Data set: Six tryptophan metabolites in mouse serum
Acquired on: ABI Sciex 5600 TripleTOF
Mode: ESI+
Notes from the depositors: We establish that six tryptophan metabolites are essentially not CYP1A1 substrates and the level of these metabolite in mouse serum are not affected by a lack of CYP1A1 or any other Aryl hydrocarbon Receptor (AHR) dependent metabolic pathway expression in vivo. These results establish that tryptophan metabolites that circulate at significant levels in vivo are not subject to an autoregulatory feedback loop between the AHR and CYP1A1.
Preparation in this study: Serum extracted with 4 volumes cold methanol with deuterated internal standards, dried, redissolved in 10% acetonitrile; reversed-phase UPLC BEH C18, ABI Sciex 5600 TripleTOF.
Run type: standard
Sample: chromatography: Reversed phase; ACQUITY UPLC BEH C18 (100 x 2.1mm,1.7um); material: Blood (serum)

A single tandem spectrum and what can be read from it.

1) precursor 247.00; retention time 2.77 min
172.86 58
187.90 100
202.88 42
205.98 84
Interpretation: Reads as inorganic or metal-containing ion. A better scan would help confirm this. Confidence 0.78.
